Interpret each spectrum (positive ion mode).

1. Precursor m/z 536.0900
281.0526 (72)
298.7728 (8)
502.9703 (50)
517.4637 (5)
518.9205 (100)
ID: Reads as inorganic or metal-containing ion. Confidence 0.65. Retention time: 37.5 min.

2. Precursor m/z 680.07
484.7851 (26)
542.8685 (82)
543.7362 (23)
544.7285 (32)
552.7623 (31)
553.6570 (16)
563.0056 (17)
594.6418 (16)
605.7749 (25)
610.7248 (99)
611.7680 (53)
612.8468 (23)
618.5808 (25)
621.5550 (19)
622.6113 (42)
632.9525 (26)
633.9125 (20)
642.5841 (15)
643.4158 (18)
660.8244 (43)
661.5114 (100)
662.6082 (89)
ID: Reads as inorganic or metal-containing ion. Confidence 0.65. Retention time: 37.6 min.

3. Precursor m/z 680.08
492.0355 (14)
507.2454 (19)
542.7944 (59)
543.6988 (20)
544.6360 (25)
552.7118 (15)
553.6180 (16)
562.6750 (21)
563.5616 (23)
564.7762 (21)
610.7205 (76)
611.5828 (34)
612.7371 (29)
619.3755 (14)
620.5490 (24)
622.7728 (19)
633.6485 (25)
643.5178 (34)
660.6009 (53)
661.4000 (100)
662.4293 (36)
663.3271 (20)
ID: Reads as inorganic or metal-containing ion. Confidence 0.65. Retention time: 38.0 min.

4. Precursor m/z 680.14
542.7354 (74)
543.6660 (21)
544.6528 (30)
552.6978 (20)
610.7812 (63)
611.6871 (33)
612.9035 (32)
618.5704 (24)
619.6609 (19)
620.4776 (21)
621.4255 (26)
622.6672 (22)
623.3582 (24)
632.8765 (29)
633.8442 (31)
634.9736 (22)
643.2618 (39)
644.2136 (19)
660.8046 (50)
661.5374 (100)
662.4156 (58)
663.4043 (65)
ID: Reads as inorganic or metal-containing ion. Confidence 0.65. Retention time: 38.2 min.

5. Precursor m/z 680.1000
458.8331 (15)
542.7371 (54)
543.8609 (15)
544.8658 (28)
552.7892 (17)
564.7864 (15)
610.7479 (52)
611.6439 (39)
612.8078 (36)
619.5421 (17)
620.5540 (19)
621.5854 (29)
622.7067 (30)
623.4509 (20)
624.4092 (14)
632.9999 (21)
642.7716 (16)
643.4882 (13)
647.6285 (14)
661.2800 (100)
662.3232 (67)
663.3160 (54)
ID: Reads as inorganic or metal-containing ion. Confidence 0.65. Retention time: 38.3 min.

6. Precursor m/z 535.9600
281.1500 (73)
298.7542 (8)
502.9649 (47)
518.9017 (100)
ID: Reads as inorganic or metal-containing ion. Confidence 0.65. Retention time: 38.3 min.

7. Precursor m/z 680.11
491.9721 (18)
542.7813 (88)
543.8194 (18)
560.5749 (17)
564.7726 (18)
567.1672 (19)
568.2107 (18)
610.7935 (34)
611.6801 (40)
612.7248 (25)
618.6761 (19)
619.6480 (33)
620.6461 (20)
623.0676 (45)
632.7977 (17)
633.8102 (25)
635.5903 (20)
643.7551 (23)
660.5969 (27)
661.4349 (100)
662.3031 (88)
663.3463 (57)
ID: Reads as inorganic or metal-containing ion. Confidence 0.65. Retention time: 38.9 min.

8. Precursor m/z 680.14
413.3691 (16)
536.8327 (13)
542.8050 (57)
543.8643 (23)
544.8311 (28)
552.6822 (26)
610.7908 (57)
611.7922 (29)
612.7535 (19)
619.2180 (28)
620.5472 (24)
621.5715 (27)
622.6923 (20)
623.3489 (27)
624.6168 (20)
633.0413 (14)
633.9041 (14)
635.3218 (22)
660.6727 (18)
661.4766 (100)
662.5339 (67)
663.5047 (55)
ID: Reads as inorganic or metal-containing ion. Confidence 0.65. Retention time: 39.1 min.

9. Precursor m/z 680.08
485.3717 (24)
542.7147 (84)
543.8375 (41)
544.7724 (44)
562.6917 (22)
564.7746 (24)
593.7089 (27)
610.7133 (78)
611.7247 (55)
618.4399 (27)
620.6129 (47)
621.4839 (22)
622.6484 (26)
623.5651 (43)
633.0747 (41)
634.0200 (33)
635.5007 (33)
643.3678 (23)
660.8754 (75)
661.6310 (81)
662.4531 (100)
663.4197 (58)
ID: Reads as inorganic or metal-containing ion. Confidence 0.65. Retention time: 39.1 min.

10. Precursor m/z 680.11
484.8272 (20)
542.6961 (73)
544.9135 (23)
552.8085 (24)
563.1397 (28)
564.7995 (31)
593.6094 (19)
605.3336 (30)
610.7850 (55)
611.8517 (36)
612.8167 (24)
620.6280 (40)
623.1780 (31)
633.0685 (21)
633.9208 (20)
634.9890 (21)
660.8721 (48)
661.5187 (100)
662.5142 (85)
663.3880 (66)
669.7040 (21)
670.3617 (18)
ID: Reads as inorganic or metal-containing ion. Confidence 0.65. Retention time: 39.5 min.

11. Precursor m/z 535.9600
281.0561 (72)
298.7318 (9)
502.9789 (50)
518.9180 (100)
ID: Reads as inorganic or metal-containing ion. Confidence 0.65. Retention time: 40.3 min.

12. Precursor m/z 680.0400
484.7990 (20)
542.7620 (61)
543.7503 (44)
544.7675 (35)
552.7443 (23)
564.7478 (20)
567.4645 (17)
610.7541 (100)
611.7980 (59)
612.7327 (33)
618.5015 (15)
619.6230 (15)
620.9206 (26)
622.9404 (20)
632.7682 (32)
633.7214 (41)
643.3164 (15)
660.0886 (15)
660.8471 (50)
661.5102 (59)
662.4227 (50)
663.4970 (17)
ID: Reads as inorganic or metal-containing ion. Confidence 0.65. Retention time: 40.6 min.

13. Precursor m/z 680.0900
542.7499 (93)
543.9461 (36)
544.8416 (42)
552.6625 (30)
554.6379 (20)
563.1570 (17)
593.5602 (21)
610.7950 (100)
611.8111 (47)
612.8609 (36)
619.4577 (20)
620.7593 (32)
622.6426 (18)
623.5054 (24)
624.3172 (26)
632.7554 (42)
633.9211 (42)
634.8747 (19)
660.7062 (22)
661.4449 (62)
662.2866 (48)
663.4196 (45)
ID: Reads as inorganic or metal-containing ion. Confidence 0.65. Retention time: 40.8 min.

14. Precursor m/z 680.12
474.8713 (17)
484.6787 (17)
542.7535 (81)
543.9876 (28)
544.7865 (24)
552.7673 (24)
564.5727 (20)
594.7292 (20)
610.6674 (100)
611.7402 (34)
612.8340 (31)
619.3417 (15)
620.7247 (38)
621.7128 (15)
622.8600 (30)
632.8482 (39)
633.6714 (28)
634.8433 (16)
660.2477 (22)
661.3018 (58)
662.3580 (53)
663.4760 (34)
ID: Reads as inorganic or metal-containing ion. Confidence 0.65. Retention time: 41.2 min.

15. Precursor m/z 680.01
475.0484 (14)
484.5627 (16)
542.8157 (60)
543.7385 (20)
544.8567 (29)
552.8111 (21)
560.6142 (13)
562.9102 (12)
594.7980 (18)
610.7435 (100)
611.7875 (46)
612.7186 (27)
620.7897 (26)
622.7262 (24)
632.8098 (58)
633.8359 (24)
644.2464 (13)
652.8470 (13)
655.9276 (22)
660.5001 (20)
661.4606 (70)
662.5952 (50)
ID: Reads as inorganic or metal-containing ion. Confidence 0.65. Retention time: 41.4 min.

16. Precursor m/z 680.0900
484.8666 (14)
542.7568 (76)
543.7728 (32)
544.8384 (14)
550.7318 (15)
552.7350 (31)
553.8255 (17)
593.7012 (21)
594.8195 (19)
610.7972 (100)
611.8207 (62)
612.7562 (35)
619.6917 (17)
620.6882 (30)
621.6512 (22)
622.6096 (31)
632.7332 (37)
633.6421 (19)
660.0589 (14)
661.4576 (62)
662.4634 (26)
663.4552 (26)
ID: Reads as inorganic or metal-containing ion. Confidence 0.65. Retention time: 41.6 min.

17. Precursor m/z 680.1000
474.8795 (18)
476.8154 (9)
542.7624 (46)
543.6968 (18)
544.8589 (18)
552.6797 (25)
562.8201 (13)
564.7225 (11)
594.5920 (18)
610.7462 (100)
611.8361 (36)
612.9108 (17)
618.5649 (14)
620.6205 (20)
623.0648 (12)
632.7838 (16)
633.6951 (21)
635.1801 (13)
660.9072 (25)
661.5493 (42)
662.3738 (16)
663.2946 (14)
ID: Reads as inorganic or metal-containing ion. Confidence 0.65. Retention time: 41.9 min.

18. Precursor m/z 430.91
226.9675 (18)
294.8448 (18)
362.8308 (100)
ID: Reads as inorganic or metal-containing ion. Confidence 0.65. Retention time: 42.4 min.

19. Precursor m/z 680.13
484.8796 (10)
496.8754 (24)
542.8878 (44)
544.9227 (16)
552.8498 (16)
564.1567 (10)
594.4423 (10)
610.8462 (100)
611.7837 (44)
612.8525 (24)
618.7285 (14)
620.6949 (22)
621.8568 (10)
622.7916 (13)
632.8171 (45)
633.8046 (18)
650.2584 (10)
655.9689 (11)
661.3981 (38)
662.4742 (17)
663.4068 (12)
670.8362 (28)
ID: Reads as inorganic or metal-containing ion. Confidence 0.65. Retention time: 44.2 min.

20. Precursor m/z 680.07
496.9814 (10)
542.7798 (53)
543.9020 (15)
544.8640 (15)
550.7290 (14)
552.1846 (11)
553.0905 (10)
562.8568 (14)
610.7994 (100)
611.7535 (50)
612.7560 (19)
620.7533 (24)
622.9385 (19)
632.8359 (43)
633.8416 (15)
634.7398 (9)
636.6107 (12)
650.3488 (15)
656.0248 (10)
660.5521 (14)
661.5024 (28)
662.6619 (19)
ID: Reads as inorganic or metal-containing ion. Confidence 0.65. Retention time: 44.5 min.

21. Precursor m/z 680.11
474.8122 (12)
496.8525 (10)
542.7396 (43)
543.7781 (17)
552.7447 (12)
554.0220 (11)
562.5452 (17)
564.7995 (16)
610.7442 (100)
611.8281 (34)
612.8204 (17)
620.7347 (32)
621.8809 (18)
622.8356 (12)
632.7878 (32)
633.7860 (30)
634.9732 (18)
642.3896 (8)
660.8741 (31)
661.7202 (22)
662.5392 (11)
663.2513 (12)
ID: Reads as inorganic or metal-containing ion. Confidence 0.65. Retention time: 44.7 min.

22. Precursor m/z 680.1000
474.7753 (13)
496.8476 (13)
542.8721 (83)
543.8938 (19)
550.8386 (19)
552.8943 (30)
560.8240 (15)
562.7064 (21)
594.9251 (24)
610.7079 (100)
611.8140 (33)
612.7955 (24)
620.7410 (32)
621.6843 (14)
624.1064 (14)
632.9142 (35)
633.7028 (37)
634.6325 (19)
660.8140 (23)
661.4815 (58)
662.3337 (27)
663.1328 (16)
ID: Reads as inorganic or metal-containing ion. Confidence 0.65. Retention time: 45.0 min.

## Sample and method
Sample origin: Prochlorococcus marinus
Acquired on: LTQ XL
Preparation in this study: Total lipid extract of culture; LTQ XL mass spectrometry, positive ion mode.
Extract: total lipid extract
Method: LTQ XL, positive mode
Strain: MIT 9215
Material: culture cells
Study: Prochlorococcus marinus str. MIT 9215 TLE positive mode
